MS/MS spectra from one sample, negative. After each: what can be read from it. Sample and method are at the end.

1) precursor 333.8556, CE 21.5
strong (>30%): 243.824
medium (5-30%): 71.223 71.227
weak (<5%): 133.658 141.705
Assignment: Reads as inorganic or metal-containing ion. A better scan would help confirm this. Confidence 0.78. Retention time: 1545 s.

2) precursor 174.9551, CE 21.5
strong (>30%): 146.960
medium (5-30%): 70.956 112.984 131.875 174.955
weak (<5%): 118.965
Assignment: Reads as inorganic or metal-containing ion. A better scan would help confirm this. Confidence 0.78. Retention time: 1551 s.

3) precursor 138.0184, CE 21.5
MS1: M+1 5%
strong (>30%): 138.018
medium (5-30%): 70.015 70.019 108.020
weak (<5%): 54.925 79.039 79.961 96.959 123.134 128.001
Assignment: Reads as inorganic or metal-containing ion. A better scan would help confirm this. Confidence 0.78. Retention time: 1545 s.

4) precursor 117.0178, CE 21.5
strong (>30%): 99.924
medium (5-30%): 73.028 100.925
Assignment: Reads as inorganic or metal-containing ion. Confidence 0.80. The spectrum may be mixed. Retention time: 1547 s.

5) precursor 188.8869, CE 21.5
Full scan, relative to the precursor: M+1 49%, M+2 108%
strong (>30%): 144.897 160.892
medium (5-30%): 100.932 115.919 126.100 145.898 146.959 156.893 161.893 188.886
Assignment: Reads as inorganic or metal-containing ion. Confidence 0.80. Retention time: 1548 s.

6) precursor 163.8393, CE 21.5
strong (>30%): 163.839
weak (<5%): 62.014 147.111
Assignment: Reads as inorganic or metal-containing ion. A better scan would help confirm this. Confidence 0.78. Retention time: 1552 s.

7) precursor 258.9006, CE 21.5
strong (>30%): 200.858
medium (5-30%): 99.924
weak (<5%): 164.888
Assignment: Reads as inorganic or metal-containing ion. A better scan would help confirm this. Confidence 0.78. Retention time: 1545 s.

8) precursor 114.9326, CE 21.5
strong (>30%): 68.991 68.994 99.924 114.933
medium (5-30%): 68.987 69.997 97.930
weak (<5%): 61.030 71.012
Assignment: Reads as inorganic or metal-containing ion. A better scan would help confirm this. Confidence 0.78. Retention time: 1548 s.

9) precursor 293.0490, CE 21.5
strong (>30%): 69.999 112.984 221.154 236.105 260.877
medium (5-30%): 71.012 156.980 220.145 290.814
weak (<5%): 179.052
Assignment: Reads as inorganic or metal-containing ion. Confidence 0.80. The spectrum may be mixed. Retention time: 1552 s.

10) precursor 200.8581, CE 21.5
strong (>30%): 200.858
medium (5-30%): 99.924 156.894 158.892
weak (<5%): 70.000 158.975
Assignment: Reads as inorganic or metal-containing ion. Confidence 0.80. The spectrum may be mixed. Retention time: 1547 s.

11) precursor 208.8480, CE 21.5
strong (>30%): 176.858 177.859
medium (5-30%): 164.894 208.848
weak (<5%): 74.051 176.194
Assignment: Reads as inorganic or metal-containing ion. Confidence 0.80. Retention time: 1546 s.

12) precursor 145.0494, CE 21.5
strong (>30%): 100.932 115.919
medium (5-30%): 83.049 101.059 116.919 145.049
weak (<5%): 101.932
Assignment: Reads as inorganic or metal-containing ion. Confidence 0.80. The spectrum may be mixed. Retention time: 1549 s.

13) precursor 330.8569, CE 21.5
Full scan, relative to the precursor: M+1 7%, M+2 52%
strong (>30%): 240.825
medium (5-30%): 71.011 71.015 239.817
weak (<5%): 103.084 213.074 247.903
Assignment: Reads as inorganic or metal-containing ion. A better scan would help confirm this. Confidence 0.78. Retention time: 1546 s.

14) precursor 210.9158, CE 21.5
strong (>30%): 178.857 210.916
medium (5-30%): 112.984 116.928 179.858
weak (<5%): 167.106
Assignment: Reads as inorganic or metal-containing ion. Confidence 0.80. The spectrum may be mixed. Retention time: 1546 s.

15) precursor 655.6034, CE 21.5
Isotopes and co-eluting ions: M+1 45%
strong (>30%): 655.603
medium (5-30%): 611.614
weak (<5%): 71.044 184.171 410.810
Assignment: Reads as inorganic or metal-containing ion. A better scan would help confirm this. Confidence 0.78. Retention time: 1547 s.

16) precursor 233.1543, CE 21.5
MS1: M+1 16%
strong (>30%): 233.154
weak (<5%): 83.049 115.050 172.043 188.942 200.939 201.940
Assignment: Reads as inorganic or metal-containing ion. A better scan would help confirm this. Confidence 0.78. Retention time: 1549 s.

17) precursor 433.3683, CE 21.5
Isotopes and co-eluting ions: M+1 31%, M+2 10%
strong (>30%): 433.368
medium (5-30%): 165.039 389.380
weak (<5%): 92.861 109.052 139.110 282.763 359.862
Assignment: Composition C28H49O3-; not identified further. A better scan would help confirm this. Retention time: 1549 s.

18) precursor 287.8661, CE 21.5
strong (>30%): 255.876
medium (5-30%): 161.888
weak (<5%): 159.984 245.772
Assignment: Reads as inorganic or metal-containing ion. Confidence 0.65. Retention time: 1547 s.

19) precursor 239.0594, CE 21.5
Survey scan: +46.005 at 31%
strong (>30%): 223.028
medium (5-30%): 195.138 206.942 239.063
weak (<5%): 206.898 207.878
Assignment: Formula candidates: C8H15O6S- (36% of fragment height); C11H12ClN2O2- (36% of fragment height). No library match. Retention time: 1549 s.

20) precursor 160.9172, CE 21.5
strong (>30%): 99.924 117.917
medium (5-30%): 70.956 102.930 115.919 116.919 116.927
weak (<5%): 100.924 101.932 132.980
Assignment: Reads as inorganic or metal-containing ion. Confidence 0.80. The spectrum may be mixed. Retention time: 1548 s.

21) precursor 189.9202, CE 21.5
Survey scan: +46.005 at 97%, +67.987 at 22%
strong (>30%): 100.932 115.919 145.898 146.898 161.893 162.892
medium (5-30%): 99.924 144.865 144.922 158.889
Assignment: Reads as inorganic or metal-containing ion. Confidence 0.80. Retention time: 1548 s.

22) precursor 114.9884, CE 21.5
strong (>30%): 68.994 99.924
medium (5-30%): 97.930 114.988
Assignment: Reads as inorganic or metal-containing ion. A better scan would help confirm this. Confidence 0.78. The spectrum may be mixed. Retention time: 1546 s.

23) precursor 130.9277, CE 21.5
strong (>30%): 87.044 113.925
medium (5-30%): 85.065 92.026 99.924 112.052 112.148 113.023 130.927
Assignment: Reads as inorganic or metal-containing ion. Confidence 0.80. The spectrum may be mixed. Retention time: 1548 s.

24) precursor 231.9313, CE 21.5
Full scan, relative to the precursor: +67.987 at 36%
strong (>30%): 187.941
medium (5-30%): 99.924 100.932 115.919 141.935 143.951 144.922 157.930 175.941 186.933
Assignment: Reads as inorganic or metal-containing ion. Confidence 0.80. Retention time: 1550 s.

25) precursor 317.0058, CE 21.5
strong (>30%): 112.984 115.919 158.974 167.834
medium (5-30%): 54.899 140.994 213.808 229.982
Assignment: Reads as inorganic or metal-containing ion. Confidence 0.80. Retention time: 1551 s.

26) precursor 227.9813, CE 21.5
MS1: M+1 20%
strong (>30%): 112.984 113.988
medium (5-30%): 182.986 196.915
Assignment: Reads as inorganic or metal-containing ion. Confidence 0.80. Retention time: 1549 s.

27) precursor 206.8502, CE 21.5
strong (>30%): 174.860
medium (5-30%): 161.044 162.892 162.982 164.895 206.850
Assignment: Reads as inorganic or metal-containing ion. Confidence 0.80. The spectrum may be mixed. Retention time: 1546 s.

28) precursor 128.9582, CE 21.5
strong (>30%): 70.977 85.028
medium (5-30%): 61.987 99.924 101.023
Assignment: Reads as inorganic or metal-containing ion. Confidence 0.65. The spectrum may be mixed. Retention time: 1551 s.

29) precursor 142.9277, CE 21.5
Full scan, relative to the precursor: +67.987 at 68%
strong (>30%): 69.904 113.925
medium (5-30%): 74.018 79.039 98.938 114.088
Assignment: Reads as inorganic or metal-containing ion. Confidence 0.65. Retention time: 1548 s.

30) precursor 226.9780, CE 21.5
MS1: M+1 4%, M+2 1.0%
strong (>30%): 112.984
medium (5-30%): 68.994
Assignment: Reads as inorganic or metal-containing ion. A better scan would help confirm this. Confidence 0.78. Retention time: 1550 s.

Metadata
Sample origin: Solanum lycopersicum
Mass spectrometer: Thermo Q Exactive Plus Orbitrap
Sample metadata: extract: isopropanol/chloroform/methanol lipid extraction; method: C30 reversed phase, negative mode; treatment: hypoxia (48 h waterlogging); material: roots; strain: Moneymaker
Dataset: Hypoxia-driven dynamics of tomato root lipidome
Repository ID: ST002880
